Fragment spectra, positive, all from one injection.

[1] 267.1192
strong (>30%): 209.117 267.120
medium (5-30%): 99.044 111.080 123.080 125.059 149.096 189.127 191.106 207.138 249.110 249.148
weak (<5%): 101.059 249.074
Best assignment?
Ion C12H20NaO5+, likely [M+Na]+ of C12H20O5; structure open. Retention 114 s.
Assigned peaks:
  99.044 C5H7O2+
  101.059 C5H9O2+
  111.080 C7H11O+
  125.059 C7H9O2+
  149.096 C10H13O+
  191.106 C12H15O2+ loss of H5NaO3
  209.117 C12H17O3+ loss of H3NaO2
  249.110 C12H18NaO4+ loss of H2O
  267.120 C12H20NaO5+ (precursor)

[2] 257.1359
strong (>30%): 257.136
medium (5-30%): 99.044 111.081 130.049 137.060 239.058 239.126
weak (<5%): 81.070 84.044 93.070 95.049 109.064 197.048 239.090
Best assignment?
Best ion formula, uncertain: C11H22NaO5+. A better scan would help confirm this. Retention 83 s.
Assigned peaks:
  81.070 C6H9+
  93.070 C7H9+
  95.049 C6H7O+
  99.044 C5H7O2+
  109.064 C7H9O+
  111.081 C7H11O+
  137.060 C8H9O2+
  239.126 C11H20NaO4+ loss of H2O
  257.136 C11H22NaO5+ (precursor)

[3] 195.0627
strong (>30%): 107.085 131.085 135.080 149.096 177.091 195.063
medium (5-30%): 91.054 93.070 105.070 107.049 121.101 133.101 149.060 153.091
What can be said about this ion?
Best ion formula, uncertain: C8H12NaO4+. Retention 75 s.

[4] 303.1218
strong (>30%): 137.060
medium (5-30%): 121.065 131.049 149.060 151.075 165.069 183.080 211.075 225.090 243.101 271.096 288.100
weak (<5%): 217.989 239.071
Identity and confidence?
Ion C17H19O5+, likely [M+H]+ of C17H18O5; structure open. A better scan would help confirm this. Retention 117 s.
Assigned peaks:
  121.065 C8H9O+
  131.049 C9H7O+
  137.060 C8H9O2+
  149.060 C9H9O2+
  151.075 C9H11O2+
  165.069 C13H9+
  183.080 C13H11O+
  211.075 C14H11O2+ loss of C3H8O3
  225.090 C15H13O2+ loss of C2H6O3
  239.071 C15H11O3+ loss of C2H8O2
  243.101 C15H15O3+ loss of C2H4O2
  271.096 C16H15O4+ loss of CH4O
  288.100 C16H16O5+•

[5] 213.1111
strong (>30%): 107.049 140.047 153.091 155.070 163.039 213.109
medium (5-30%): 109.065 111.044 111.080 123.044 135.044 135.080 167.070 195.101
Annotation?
Neutral losses: H2O to 195.101, C2H6O to 167.070, C2H4O2 to 153.091. No confident formula. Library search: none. Retention 113 s.

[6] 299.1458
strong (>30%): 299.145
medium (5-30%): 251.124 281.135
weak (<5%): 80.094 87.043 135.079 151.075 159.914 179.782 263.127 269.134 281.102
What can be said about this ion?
The ion is C13H24NaO6+. A better scan would help confirm this. Retention 73 s.
Assigned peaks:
  87.043 C4H7O2+
  151.075 C9H11O2+
  251.124 C12H20NaO4+ loss of CH4O2
  281.135 C13H22NaO5+ loss of H2O
  299.145 C13H24NaO6+ (precursor)

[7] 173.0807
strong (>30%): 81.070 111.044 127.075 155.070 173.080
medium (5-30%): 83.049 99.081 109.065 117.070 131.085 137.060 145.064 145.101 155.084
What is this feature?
Ion C8H13O4+, likely [M+H]+ of C8H12O4; structure open. Retention 81 s.
Assigned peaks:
  81.070 C6H9+ loss of C2H4O4
  83.049 C5H7O+ loss of C3H6O3
  99.081 C6H11O+ loss of C2H2O3
  109.065 C7H9O+ loss of CH2O2 + H2O
  111.044 C6H7O2+ loss of C2H6O2
  127.075 C7H11O2+ loss of CH2O2
  137.060 C8H9O2+ loss of 2 H2O
  155.070 C8H11O3+ loss of H2O
  173.080 C8H13O4+ (precursor)

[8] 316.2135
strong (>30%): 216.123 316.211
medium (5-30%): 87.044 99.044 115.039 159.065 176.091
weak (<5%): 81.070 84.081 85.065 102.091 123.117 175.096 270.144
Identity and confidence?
[M+H]+ of C16H29NO5; best candidate, uncertain: COC(=O)CCC(=O)OCCN1C(C)(C)CC(O)CC1(C)C. Retention 74 s.
Structure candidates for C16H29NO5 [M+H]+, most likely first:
  0.65 COC(=O)CCC(=O)OCCN1C(C)(C)CC(O)CC1(C)C
  0.06 C=C(CC(=O)OC)OOCCN1C(C)(C)CC(O)CC1(C)C
  0.03 COC(=O)CCC(=O)OCCN1C(C)(C)CCC(O)C1(C)C
  0.26 none of these
Assigned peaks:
  85.065 C5H9O+
  87.044 C4H7O2+
  99.044 C5H7O2+
  102.091 C5H12NO+
  115.039 C5H7O3+
  159.065 C7H11O4+
  176.091 C7H14NO4+
  216.123 C10H18NO4+
  316.211 C16H30NO5+ (precursor)

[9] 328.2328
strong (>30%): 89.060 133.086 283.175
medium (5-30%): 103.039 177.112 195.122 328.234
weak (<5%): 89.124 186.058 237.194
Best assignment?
[M+NH4]+ of C14H30O7; best candidate, uncertain: CCOCCOCCOCCOCCOCCOCCO. Class: Organooxygen compounds. Retention 101 s.
Structure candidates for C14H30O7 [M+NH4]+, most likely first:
  0.62 CCOCCOCCOCCOCCOCCOCCO
  0.38 none of these
Assigned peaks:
  89.060 C4H9O2+
  103.039 C4H7O3+
  133.086 C6H13O3+
  177.112 C8H17O4+
  195.122 C8H19O5+
  283.175 C12H27O7+ loss of C2H7N
  328.234 C14H34NO7+ (precursor)

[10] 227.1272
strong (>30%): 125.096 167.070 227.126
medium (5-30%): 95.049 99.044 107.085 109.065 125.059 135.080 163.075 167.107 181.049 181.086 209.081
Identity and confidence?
Ion C12H19O4+, likely [M+H]+ of C12H18O4; structure open. A better scan would help confirm this. Retention 95 s.
Assigned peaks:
  95.049 C6H7O+
  99.044 C5H7O2+
  107.085 C8H11+
  109.065 C7H9O+
  125.059 C7H9O2+
  163.075 C10H11O2+ loss of C2H8O2
  167.070 C9H11O3+ loss of C3H8O
  167.107 C10H15O2+ loss of C2H4O2
  181.086 C10H13O3+ loss of C2H6O
  227.126 C12H19O4+ (precursor)

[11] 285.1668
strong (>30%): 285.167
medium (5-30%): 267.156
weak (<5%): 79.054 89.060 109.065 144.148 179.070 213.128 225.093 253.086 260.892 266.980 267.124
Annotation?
Best ion formula, uncertain: C13H26NaO5+. Retention 64 s.

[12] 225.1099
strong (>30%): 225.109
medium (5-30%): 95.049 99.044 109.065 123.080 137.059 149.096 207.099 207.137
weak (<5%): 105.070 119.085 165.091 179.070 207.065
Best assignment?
Best ion formula, uncertain: C10H18NaO4+. This ion alone may not settle the call. Retention 74 s.
Assigned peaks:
  95.049 C6H7O+
  99.044 C5H7O2+
  105.070 C8H9+
  109.065 C7H9O+
  119.085 C9H11+
  137.059 C8H9O2+ loss of C2H9NaO2
  149.096 C10H13O+ loss of H5NaO3
  165.091 C10H13O2+ loss of H5NaO2
  207.099 C10H16NaO3+ loss of H2O
  225.109 C10H18NaO4+ (precursor)

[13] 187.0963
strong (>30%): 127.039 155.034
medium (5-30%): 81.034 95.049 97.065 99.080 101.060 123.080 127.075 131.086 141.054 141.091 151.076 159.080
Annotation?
Ion C9H15O4+, likely [M+H]+ of C9H14O4; structure open. Retention 87 s.
Assigned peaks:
  81.034 C5H5O+
  95.049 C6H7O+ loss of C3H8O3
  97.065 C6H9O+ loss of C3H6O3
  99.080 C6H11O+ loss of C3H4O3
  101.060 C5H9O2+ loss of C4H6O2
  127.039 C6H7O3+ loss of C3H8O
  127.075 C7H11O2+ loss of C2H4O2
  141.054 C7H9O3+ loss of C2H6O
  141.091 C8H13O2+ loss of CH2O2
  151.076 C9H11O2+ loss of 2 H2O

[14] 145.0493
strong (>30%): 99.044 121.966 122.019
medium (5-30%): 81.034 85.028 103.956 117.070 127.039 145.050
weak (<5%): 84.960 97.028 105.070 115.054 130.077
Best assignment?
The ion is C6H9O4+. Retention 89 s.

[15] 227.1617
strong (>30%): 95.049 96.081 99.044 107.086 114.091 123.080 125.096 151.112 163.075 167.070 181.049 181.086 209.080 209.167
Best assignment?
No confident formula. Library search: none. Retention 65 s.

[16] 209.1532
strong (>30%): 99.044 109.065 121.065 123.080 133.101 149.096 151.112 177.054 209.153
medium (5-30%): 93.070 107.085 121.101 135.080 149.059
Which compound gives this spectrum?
Ion C13H21O2+, likely [M+H]+ of C13H20O2; structure open. Retention 107 s.
Assigned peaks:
  93.070 C7H9+
  99.044 C5H7O2+
  107.085 C8H11+
  109.065 C7H9O+
  121.065 C8H9O+ loss of C5H12O
  133.101 C10H13+ loss of C3H8O2
  149.096 C10H13O+ loss of C3H8O
  151.112 C10H15O+ loss of C3H6O
  209.153 C13H21O2+ (precursor)

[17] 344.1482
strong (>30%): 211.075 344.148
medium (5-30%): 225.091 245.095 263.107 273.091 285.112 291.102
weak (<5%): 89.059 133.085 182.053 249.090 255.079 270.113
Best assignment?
Best ion formula, uncertain: C19H22NO5+. Retention 110 s.
Assigned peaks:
  211.075 C14H11O2+
  225.091 C15H13O2+
  245.095 C18H13O+ loss of CH9NO4
  249.090 C17H13O2+ loss of C2H9NO3
  263.107 C18H15O2+ loss of CH7NO3
  273.091 C19H13O2+ loss of H9NO3
  285.112 C17H17O4+ loss of C2H5NO
  291.102 C19H15O3+ loss of 2 H2O + NH3
  344.148 C19H22NO5+ (precursor)

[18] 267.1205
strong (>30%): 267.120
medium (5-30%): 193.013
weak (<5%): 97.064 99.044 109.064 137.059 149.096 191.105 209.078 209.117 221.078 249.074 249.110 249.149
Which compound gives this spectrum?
Best ion formula, uncertain: C12H20NaO5+. Retention 63 s.
Structure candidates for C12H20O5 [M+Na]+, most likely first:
  0.38 diethyl 2-butyl-3-oxobutanedioate, CCCCC(C(=O)OCC)C(=O)C(=O)OCC
  0.62 none of these
Assigned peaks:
  97.064 C6H9O+
  99.044 C5H7O2+
  109.064 C7H9O+
  137.059 C8H9O2+
  149.096 C10H13O+
  191.105 C12H15O2+ loss of H5NaO3
  209.078 C9H14NaO4+ loss of C3H6O
  209.117 C12H17O3+ loss of H3NaO2
  221.078 C10H14NaO4+ loss of C2H6O
  249.110 C12H18NaO4+ loss of H2O
  267.120 C12H20NaO5+ (precursor)

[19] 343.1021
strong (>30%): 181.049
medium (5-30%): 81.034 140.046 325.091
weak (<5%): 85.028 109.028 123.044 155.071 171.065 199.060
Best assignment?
[M+H-H2O]+ of C15H20O10; a weak lead is COc1cc(C(=O)OCC2OC(O)C(O)C(O)C2O)cc(OC)c1O or something close to it. Class: Tannins. Retention 97 s.
Structure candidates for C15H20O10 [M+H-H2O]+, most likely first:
  0.59 COc1cc(C(=O)OCC2OC(O)C(O)C(O)C2O)cc(OC)c1O
  0.05 Benzoic acid + 1O, 2MeO, O-Hex, COc1cc(C(=O)OC2OC(CO)C(O)C(O)C2O)cc(OC)c1O
  0.36 none of these
Assigned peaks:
  81.034 C5H5O+
  85.028 C4H5O2+
  109.028 C6H5O2+
  155.071 C8H11O3+
  181.049 C9H9O4+
  325.091 C15H17O8+ loss of H2O

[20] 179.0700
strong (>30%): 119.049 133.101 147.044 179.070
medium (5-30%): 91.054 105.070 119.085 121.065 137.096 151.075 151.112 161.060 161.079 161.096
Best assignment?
[M+H]+ of C10H10O3; a weak lead is Methyl 4-hydroxycinnamate, COC(=O)C=Cc1ccc(O)cc1 or something close to it. Retention 110 s.
Structure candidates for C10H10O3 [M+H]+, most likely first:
  0.34 Methyl 4-hydroxycinnamate, COC(=O)C=Cc1ccc(O)cc1
  0.07 Coniferyl aldehyde, COc1cc(C=CC=O)ccc1O
  0.59 none of these
Assigned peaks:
  91.054 C7H7+ loss of C3H4O3
  105.070 C8H9+ loss of C2H2O3
  119.049 C8H7O+ loss of C2H4O2
  121.065 C8H9O+ loss of C2H2O2
  147.044 C9H7O2+ loss of CH4O
  151.075 C9H11O2+ loss of CO
  161.060 C10H9O2+ loss of H2O
  179.070 C10H11O3+ (precursor)

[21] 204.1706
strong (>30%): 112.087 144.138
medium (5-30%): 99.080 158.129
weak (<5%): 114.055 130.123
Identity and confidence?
Best ion formula, uncertain: C9H22N3O2+. Retention 115 s.
Structure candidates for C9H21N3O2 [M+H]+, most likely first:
  0.42 2-(4,4-diethoxybutyl)guanidine, CCOC(CCCN=C(N)N)OCC
  0.58 none of these
Assigned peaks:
  99.080 C6H11O+
  112.087 C5H10N3+ loss of C4H12O2
  144.138 C8H18NO+ loss of CH4N2O
  158.129 C7H16N3O+ loss of C2H6O

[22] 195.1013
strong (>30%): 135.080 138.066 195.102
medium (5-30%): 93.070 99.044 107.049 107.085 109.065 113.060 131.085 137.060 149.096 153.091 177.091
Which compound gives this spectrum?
Ion C11H15O3+, likely [M+H]+ of C11H14O3; structure open. Retention 114 s.
Assigned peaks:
  93.070 C7H9+
  99.044 C5H7O2+ loss of C6H8O
  107.049 C7H7O+ loss of C4H8O2
  107.085 C8H11+ loss of C3H4O3
  109.065 C7H9O+ loss of C4H6O2
  113.060 C6H9O2+ loss of C5H6O
  131.085 C10H11+ loss of CH2O2 + H2O
  137.060 C8H9O2+ loss of C3H6O
  149.096 C10H13O+ loss of CH2O2
  153.091 C9H13O2+ loss of C2H2O
  177.091 C11H13O2+ loss of H2O
  195.102 C11H15O3+ (precursor)

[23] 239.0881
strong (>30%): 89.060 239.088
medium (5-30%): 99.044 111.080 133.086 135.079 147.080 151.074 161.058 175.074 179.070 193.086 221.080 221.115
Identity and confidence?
Ion C10H16NaO5+, likely [M+Na]+ of C10H16O5; structure open. Retention 66 s.
Assigned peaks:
  89.060 C4H9O2+
  99.044 C5H7O2+
  111.080 C7H11O+
  133.086 C6H13O3+
  147.080 C10H11O+ loss of H5NaO4
  151.074 C9H11O2+ loss of CH5NaO3
  175.074 C9H12NaO2+ loss of CH2O2 + H2O
  179.070 C10H11O3+ loss of H5NaO2
  239.088 C10H16NaO5+ (precursor)

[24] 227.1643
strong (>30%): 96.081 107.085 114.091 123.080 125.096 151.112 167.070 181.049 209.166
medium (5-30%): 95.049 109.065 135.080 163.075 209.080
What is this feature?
Best ion formula, uncertain: C13H23O3+. Retention 63 s.
Assigned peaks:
  95.049 C6H7O+
  107.085 C8H11+
  109.065 C7H9O+
  151.112 C10H15O+ loss of C3H8O2

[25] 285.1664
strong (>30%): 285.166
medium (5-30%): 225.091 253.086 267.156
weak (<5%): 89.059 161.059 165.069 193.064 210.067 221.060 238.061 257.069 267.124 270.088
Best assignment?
Neutral losses: H2O to 267.156. Small ions: 89.059 C4H9O2+. No confident formula. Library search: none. Retention 111 s.

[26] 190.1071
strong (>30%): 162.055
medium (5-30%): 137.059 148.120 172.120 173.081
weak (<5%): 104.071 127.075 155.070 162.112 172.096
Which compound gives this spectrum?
Best ion formula, uncertain: C8H16NO4+. A better scan would help confirm this. Retention 66 s.

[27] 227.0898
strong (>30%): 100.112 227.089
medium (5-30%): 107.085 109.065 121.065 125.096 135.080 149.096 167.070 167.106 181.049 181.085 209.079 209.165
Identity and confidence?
Neutral losses: H2O to 209.079, CH2O2 to 181.085, C2H4O2 to 167.070. Small ions: 107.085 C8H11+. No confident formula. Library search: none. Retention 82 s.

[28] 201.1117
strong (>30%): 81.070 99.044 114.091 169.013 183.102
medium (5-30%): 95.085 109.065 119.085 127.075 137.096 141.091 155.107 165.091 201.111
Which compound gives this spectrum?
Best ion formula, uncertain: C10H17O4+. Retention 94 s.
Assigned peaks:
  81.070 C6H9+
  95.085 C7H11+
  99.044 C5H7O2+
  109.065 C7H9O+ loss of C3H8O3
  119.085 C9H11+ loss of CH6O4
  127.075 C7H11O2+ loss of C3H6O2
  137.096 C9H13O+ loss of CH2O2 + H2O
  141.091 C8H13O2+ loss of C2H4O2
  155.107 C9H15O2+ loss of CH2O2
  165.091 C10H13O2+ loss of 2 H2O
  183.102 C10H15O3+ loss of H2O
  201.111 C10H17O4+ (precursor)

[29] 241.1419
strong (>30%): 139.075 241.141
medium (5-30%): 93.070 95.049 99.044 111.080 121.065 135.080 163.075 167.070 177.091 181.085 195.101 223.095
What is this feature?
Ranked ion formulas (unconfirmed): C13H21O4+, score 0.78. If right, neutral C13H20O4, [M+H]+. If C13H21O4+: main product ions: 195.101 C11H15O3+, 181.085 C10H13O3+, 177.091 C11H13O2+, 167.070 C9H11O3+, 163.075 C10H11O2+, 139.075 C8H11O2+, 121.065 C8H9O+, 111.080 C7H11O+, 99.044 C5H7O2+, 95.049 C6H7O+, 93.070 C7H9+. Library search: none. Retention 118 s.

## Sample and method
Study organism: Homo sapiens
MS platform: Q Exactive
Sample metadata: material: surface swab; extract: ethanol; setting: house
Dataset: Homechem LCMS data
